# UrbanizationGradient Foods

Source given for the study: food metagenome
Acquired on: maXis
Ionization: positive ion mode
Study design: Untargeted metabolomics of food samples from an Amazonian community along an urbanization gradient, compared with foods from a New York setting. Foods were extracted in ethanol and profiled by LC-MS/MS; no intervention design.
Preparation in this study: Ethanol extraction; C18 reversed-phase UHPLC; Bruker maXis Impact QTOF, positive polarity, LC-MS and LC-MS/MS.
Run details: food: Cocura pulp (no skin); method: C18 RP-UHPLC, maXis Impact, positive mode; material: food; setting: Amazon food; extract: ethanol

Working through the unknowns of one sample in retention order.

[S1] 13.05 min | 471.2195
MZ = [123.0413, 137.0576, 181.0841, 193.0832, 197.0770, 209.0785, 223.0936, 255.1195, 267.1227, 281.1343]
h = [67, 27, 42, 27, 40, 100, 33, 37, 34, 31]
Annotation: Tentative composition C21H36NaO10+. This ion alone may not settle the call. Estimated probability 0.60.
Assigned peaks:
  267.1227 C14H19O5+
  255.1195 C11H20NaO5+
  223.0936 C10H16NaO4+

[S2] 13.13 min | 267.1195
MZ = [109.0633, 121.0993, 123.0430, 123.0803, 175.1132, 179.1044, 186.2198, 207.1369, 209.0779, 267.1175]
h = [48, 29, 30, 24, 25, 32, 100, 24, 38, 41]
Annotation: Tentative composition C12H20NaO5+. The call may need more than this one scan. Estimated probability 0.60.
Assigned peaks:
  267.1175 C12H20NaO5+ precursor
  179.1044 C9H16NaO2+
  109.0633 C5H10NaO+

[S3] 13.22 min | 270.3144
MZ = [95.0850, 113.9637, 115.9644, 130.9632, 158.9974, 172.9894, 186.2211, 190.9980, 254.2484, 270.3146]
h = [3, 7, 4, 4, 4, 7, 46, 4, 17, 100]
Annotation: Ion formula C18H40N+; adduct and structure open. This scan alone may not settle the call. Estimated probability 0.93.
Assigned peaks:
  270.3146 C18H40N+ precursor
  186.2211 C12H28N+

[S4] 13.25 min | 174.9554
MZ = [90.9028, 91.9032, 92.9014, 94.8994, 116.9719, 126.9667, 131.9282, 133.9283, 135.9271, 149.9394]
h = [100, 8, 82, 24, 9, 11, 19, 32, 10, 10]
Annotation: Likely inorganic or metal-containing ion. Estimated probability 0.80.
